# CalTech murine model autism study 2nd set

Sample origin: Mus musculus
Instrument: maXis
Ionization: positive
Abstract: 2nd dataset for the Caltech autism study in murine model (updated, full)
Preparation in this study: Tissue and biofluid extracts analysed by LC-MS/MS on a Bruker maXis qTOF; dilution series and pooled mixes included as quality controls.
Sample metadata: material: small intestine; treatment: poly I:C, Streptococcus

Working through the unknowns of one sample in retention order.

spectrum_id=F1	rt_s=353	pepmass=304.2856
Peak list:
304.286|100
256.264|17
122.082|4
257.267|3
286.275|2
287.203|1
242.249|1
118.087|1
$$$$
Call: Losses from the precursor: H2O to 286.275. [M+H]+ of C17H37NO3; a weak lead is N,N-bis(2-hydroxyethyl)tridecan-1-amine oxide, CCCCCCCCCCCCC[N+]([O-])(CCO)CCO or something close to it.
Structure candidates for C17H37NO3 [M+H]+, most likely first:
40% N,N-bis(2-hydroxyethyl)tridecan-1-amine oxide, CCCCCCCCCCCCC[N+]([O-])(CCO)CCO
60% none of these

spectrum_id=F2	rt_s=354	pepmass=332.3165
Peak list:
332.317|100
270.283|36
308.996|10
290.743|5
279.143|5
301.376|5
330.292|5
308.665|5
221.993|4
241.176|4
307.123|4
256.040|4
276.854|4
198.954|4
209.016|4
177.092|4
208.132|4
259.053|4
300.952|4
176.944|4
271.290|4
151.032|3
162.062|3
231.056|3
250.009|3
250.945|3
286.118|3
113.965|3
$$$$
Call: The ion is C19H42NO3+. A better scan would help confirm this.

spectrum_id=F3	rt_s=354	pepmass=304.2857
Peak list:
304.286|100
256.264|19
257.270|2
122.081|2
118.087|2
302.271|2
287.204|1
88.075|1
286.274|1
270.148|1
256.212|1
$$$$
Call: [M+H]+ of C17H37NO3; a weak lead is N,N-bis(2-hydroxyethyl)tridecan-1-amine oxide, CCCCCCCCCCCCC[N+]([O-])(CCO)CCO or something close to it.
Structure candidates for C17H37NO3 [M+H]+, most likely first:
39% N,N-bis(2-hydroxyethyl)tridecan-1-amine oxide, CCCCCCCCCCCCC[N+]([O-])(CCO)CCO
61% none of these

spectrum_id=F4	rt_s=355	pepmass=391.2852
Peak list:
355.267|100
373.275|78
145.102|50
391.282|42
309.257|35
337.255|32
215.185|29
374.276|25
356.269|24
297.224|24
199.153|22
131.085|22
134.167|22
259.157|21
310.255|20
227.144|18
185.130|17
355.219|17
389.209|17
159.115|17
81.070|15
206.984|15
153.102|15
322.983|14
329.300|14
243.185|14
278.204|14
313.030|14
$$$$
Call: Losses from the precursor: H2O to 373.275, 3 H2O to 337.255. Assigned ions: 373.275 C24H37O3+, 337.255 C24H33O+, 145.102 C11H13+. The ion is C24H39O4+.

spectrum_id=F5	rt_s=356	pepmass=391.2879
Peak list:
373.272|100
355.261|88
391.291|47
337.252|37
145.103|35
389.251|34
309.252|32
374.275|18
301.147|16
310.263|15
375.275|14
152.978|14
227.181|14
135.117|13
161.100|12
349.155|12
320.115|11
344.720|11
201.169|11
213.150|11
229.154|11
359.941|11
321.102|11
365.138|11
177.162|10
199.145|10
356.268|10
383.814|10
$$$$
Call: Small ions: 135.117 C10H15+.

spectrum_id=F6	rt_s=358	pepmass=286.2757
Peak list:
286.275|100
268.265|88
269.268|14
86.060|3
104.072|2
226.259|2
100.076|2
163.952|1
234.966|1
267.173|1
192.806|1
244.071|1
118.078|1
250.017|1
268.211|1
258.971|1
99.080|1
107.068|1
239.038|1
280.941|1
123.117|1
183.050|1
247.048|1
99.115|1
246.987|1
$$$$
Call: Losses from the precursor: H2O to 268.265. Ion C17H36NO2+, likely [M+H]+ of C17H35NO2; structure open. A better scan would help confirm this.

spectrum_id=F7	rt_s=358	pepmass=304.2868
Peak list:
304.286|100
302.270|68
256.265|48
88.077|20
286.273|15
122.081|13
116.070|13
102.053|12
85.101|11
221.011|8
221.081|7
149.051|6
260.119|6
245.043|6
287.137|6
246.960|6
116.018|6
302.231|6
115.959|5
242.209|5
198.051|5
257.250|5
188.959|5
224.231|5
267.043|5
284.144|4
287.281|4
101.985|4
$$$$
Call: Best ion formula, uncertain: C17H38NO3+. A better scan would help confirm this.

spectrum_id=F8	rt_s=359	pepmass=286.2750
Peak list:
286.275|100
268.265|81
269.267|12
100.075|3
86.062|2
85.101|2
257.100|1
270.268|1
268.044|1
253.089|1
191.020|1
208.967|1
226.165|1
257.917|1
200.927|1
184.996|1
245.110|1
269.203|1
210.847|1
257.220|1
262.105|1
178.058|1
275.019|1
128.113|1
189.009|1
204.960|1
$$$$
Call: Losses from the precursor: H2O to 268.265. Ion C17H36NO2+, likely [M+H]+ of C17H35NO2; structure open. A better scan would help confirm this.

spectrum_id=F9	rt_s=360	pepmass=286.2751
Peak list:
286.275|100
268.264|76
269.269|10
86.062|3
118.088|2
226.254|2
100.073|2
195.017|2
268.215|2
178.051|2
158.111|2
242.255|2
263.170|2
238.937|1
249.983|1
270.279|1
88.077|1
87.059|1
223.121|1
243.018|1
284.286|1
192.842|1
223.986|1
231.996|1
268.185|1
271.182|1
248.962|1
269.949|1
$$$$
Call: Losses from the precursor: H2O to 268.264. Ion C17H36NO2+, likely [M+H]+ of C17H35NO2; structure open. A better scan would help confirm this.
Structure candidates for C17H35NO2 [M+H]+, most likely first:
9% 3-dehydro-15-methylhexadecasphinganine, CC(C)CCCCCCCCCCCC(=O)C(N)CO
91% none of these

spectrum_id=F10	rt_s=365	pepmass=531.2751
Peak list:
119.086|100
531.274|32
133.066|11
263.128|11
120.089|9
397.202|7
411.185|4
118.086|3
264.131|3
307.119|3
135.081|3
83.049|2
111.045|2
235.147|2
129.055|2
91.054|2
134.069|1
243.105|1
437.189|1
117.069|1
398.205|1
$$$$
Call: Small ions: 119.086 C9H11+. Tentative formulas, best first: C25H43N2O8S+ (98% of fragment height).

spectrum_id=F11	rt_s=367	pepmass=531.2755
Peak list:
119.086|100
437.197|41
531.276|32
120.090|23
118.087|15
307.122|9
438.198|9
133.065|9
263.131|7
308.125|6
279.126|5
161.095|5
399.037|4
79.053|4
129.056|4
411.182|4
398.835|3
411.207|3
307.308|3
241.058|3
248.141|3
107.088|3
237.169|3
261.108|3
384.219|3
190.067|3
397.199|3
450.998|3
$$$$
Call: Small ions: 119.086 C9H11+, 118.087 C5H12NO2+. Tentative formulas, best first: C25H43N2O8S+ (84% of fragment height).

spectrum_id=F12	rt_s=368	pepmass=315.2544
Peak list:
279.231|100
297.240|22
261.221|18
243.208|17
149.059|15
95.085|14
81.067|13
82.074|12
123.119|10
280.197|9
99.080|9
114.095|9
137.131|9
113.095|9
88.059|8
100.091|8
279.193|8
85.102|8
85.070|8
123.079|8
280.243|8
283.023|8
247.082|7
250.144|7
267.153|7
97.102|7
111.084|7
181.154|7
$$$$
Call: The ion is C18H35O4+.

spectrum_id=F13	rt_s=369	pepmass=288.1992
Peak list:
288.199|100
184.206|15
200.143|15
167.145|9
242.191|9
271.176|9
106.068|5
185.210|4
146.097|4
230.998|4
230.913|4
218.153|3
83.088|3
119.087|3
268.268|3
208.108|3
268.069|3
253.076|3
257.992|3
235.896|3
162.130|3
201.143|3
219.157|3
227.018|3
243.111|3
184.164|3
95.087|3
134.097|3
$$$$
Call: Best ion formula, uncertain: C15H30NO2S+. A better scan would help confirm this.

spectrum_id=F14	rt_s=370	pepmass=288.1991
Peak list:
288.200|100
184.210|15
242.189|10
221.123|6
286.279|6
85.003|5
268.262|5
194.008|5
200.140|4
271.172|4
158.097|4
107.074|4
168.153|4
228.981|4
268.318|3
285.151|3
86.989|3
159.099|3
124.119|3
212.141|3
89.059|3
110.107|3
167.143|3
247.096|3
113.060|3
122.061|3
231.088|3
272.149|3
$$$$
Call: Losses from the precursor: NH3 to 271.172. Best ion formula, uncertain: C15H30NO2S+.

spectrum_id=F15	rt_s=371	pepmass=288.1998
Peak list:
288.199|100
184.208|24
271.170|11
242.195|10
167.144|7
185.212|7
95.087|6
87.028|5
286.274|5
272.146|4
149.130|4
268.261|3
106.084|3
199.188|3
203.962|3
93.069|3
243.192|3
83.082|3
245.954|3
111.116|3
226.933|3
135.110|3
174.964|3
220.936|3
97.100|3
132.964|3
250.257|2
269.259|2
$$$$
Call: Losses from the precursor: CH2O2 to 242.195. Assigned ions: 242.195 C14H28NS+, 167.144 C11H19O+, 93.069 C7H9+. Best ion formula, uncertain: C15H30NO2S+.

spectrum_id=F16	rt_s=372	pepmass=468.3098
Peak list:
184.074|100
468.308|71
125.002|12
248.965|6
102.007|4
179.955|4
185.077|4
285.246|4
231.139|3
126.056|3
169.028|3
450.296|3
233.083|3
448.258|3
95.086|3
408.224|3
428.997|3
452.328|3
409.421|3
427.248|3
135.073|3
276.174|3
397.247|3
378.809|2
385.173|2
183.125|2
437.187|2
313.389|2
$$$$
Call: Best ion formula, uncertain: C22H47NO7P+. A better scan would help confirm this.

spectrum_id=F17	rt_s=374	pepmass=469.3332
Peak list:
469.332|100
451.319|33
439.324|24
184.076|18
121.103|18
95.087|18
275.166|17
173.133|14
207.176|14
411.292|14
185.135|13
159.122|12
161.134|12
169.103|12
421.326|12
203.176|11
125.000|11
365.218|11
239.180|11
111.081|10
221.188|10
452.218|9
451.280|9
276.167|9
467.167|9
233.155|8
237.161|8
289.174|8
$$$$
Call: Losses from the precursor: CH2O to 439.324. Small ions: 173.133 C13H17+, 111.081 C7H11O+.

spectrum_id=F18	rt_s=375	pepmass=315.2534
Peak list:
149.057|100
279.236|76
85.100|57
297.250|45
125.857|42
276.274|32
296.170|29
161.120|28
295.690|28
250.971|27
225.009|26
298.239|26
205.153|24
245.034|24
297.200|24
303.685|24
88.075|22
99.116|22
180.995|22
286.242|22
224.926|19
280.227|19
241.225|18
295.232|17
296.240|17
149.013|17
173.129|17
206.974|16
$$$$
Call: Best ion formula, uncertain: C18H35O4+. A better scan would help confirm this. Much of the strong signal is not assigned to this ion.

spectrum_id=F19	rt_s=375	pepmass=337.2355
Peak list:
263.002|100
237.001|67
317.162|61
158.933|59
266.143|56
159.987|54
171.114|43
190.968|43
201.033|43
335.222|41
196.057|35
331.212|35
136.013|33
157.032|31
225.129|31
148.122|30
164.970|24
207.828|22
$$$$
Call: Best ion formula, uncertain: C18H34NaO4+. This ion alone may not settle the call.
